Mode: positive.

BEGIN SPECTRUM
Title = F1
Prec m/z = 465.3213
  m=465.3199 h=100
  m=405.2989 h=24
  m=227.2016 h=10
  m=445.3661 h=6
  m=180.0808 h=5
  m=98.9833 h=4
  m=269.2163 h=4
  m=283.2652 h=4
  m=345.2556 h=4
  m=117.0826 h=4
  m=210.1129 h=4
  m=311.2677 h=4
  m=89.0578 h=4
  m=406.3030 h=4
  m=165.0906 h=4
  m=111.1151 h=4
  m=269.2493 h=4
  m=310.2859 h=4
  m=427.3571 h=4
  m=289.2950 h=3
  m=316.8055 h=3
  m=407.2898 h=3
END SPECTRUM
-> Best ion formula, uncertain: C25H46NaO6+. A better scan would help confirm this. Eluted at 465 s.

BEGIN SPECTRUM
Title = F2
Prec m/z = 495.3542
  m=311.2950 h=100 C20H39O2+
  m=133.0856 h=23
  m=312.2957 h=20
  m=177.1116 h=18
  m=89.0594 h=15
  m=171.1388 h=7
  m=102.0670 h=4
  m=227.2009 h=4 C14H27O2+
END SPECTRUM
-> Best ion formula, uncertain: C24H52N2O6P+. A better scan would help confirm this. Eluted at 473 s.

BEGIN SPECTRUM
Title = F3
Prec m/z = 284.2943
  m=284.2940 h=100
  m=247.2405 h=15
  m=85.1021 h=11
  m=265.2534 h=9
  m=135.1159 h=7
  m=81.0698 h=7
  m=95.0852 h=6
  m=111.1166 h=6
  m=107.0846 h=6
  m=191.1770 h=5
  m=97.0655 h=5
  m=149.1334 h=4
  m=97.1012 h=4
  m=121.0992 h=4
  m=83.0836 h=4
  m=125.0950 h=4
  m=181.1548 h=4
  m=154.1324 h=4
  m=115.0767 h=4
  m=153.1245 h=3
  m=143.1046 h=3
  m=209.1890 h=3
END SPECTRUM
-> Best ion formula, uncertain: C18H38NO+. Eluted at 465 s.

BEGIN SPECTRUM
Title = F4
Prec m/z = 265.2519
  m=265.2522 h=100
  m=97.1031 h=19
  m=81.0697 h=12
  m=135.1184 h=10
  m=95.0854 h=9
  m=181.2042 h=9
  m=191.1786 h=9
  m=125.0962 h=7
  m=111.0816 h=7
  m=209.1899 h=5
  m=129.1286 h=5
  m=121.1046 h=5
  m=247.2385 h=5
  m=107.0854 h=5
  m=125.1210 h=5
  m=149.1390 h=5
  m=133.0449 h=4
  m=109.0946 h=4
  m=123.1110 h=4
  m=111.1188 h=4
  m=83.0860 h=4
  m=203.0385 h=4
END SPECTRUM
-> Likely formula C18H32O ([M+H]+, ion C18H33O+). Eluted at 465 s.

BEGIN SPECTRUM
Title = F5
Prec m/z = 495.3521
  m=311.2939 h=100 C20H39O2+
  m=133.0848 h=20
  m=312.2979 h=20
  m=89.0591 h=18
  m=177.1105 h=16
END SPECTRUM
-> Best ion formula, uncertain: C24H52N2O6P+. A better scan would help confirm this. Eluted at 475 s.

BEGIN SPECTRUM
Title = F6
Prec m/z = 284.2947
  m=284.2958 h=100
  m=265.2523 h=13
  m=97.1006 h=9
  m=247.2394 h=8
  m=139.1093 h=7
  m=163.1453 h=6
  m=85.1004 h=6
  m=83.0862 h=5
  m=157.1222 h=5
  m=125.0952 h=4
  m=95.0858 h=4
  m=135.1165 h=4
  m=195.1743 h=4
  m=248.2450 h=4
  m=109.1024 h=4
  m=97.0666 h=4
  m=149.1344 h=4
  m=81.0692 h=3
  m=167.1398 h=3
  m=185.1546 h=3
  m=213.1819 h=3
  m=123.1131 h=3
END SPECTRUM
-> Best ion formula, uncertain: C18H38NO+. Eluted at 464 s.

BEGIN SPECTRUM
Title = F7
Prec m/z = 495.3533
  m=311.2942 h=100 C20H39O2+
  m=312.3000 h=22
  m=133.0850 h=20
  m=89.0591 h=20
  m=177.1105 h=12
  m=155.1008 h=5
END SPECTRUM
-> Best ion formula, uncertain: C24H52N2O6P+. A better scan would help confirm this. Eluted at 474 s.

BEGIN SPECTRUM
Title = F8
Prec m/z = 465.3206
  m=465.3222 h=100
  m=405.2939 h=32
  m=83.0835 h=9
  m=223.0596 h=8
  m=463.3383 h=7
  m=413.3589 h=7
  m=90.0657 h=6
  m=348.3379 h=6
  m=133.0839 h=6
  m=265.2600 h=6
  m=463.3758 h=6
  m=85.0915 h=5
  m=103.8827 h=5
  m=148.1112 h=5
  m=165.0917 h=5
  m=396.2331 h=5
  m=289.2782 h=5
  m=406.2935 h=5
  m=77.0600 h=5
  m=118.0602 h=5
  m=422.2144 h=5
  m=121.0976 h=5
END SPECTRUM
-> Best ion formula, uncertain: C27H45O6+. A better scan would help confirm this. Eluted at 466 s.

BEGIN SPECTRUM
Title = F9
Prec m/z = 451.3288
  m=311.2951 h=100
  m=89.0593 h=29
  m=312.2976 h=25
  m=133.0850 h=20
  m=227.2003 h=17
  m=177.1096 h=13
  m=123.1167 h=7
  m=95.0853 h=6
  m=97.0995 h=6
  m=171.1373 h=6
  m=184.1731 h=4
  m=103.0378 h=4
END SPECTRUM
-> Small ions: 123.1167 C9H15+, 95.0853 C7H11+, 89.0593 C4H9O2+. Commonly read as 89.0593 (polyethylene glycol unit), though other structures fit. Ranked ion formulas (unconfirmed): C23H47O8+ 0.09. Eluted at 476 s.

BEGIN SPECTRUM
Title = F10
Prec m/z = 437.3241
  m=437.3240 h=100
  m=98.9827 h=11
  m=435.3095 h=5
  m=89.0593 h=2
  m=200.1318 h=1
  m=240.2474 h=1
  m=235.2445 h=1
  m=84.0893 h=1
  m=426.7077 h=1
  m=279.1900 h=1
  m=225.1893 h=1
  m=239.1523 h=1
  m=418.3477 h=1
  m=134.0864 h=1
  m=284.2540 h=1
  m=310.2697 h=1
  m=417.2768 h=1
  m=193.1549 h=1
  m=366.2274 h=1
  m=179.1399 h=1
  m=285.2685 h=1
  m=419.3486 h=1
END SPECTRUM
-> Best ion formula, uncertain: C24H46NaO5+. Another ion of the same compound would help confirm this. Eluted at 463 s.

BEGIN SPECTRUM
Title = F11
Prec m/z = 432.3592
  m=414.3490 h=100 C26H44N3O+ (loss of H2O)
  m=151.0736 h=53 C7H9N3O+•
  m=98.9842 h=36
  m=415.3510 h=31
  m=309.2806 h=17
  m=432.3551 h=15 precursor
  m=283.2653 h=12
  m=152.0789 h=10
  m=191.1042 h=10
  m=229.0022 h=8
  m=142.1748 h=6
  m=189.0947 h=6
  m=150.0671 h=5
  m=303.2023 h=5
  m=175.0765 h=5
  m=310.2744 h=5 C19H36NO2+
  m=134.0605 h=4 C8H8NO+
  m=204.0926 h=4
END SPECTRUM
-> Best ion formula, uncertain: C26H46N3O2+. A better scan would help confirm this. Eluted at 469 s.

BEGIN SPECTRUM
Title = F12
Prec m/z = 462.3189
  m=311.2942 h=100 C20H39O2+
  m=312.2959 h=19
  m=89.0585 h=15
  m=133.0853 h=15
  m=109.1016 h=12 C8H13+
  m=239.1488 h=12
  m=97.1022 h=10
  m=166.0921 h=6
  m=119.0876 h=6
  m=227.2003 h=6 C14H27O2+
  m=85.1006 h=6 C6H13+
  m=313.3067 h=5
  m=267.2691 h=5 C18H35O+
  m=254.1488 h=5
  m=375.2443 h=4
  m=314.1274 h=4
END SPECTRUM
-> Best ion formula, uncertain: C27H44NO5+. A better scan would help confirm this. Eluted at 477 s.
Chance of each structure for C27H40O5 [M+NH4]+: CC1CCC2(OC1)OC1CC3C4CCC5CC(O)CCC5(C)C4C(=O)C(=O)C3(C)C1C2C (0.10); CC1COC2(OC3CC4C5CCC6CC(O)CCC6(C)C5CC(=O)C4(C)C3C2C)C(=O)C1 (0.07); Nummularogenin, CC1CCC2(OC1)OC1CC3C4CCC5CC(O)C(=O)CC5(C)C4CC(=O)C3(C)C1C2C (0.03); none of these (0.80)

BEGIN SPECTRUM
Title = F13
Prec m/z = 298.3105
  m=298.3105 h=100 precursor
  m=256.2627 h=66 C16H34NO+ (loss of C3H6)
  m=257.2662 h=9
  m=83.0868 h=6
  m=258.2680 h=4
  m=199.1491 h=4
  m=256.2310 h=4
  m=103.0888 h=3
  m=254.8445 h=3
  m=265.0681 h=3
  m=143.0834 h=3
  m=256.2045 h=3
  m=275.2639 h=3
  m=243.2030 h=3
END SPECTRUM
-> Tentatively N-ethylheptadecanamide, CCCCCCCCCCCCCCCCC(=O)NCC or a related isomer (C19H39NO, [M+H]+). Likely class: Fatty Acyls. A better scan would help confirm this. Eluted at 475 s.

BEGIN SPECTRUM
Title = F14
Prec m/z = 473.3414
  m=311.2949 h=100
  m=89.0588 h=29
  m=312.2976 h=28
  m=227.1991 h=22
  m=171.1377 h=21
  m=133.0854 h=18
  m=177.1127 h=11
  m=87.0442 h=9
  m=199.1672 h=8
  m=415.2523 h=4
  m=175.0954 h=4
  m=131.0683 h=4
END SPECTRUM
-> Small ions: 89.0588 C4H9O2+, 87.0442 C4H7O2+. Commonly read as 89.0588 (polyethylene glycol unit), though other structures fit. Eluted at 474 s.

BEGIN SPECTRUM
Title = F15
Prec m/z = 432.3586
  m=414.3459 h=100 C26H44N3O+ (loss of H2O)
  m=151.0746 h=62 C9H11O2+
  m=415.3526 h=34 C26H45N3O+•
  m=98.9843 h=32
  m=191.1087 h=21
  m=152.0777 h=17
  m=89.0603 h=16
  m=283.2626 h=16 C18H35O2+
  m=225.2002 h=14
  m=177.0912 h=9 C11H13O2+
  m=137.1344 h=9
  m=122.0713 h=8 C6H8N3+
  m=247.1586 h=8
  m=165.0947 h=8
  m=283.2300 h=8
  m=245.1553 h=8
  m=430.3426 h=8
  m=163.1153 h=7
  m=185.0785 h=7
  m=429.2992 h=7
  m=157.0005 h=7
  m=414.2885 h=7
END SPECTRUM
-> Best ion formula, uncertain: C26H46N3O2+. Eluted at 471 s.

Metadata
Species: Homo sapiens
Acquired on: maXis
Study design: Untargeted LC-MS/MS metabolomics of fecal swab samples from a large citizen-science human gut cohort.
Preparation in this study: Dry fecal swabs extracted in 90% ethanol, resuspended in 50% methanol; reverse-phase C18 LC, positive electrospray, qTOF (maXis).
Clinical group: healthy
Extract: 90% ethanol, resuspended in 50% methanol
Material: feces
Project: AmericanGut3K dataset
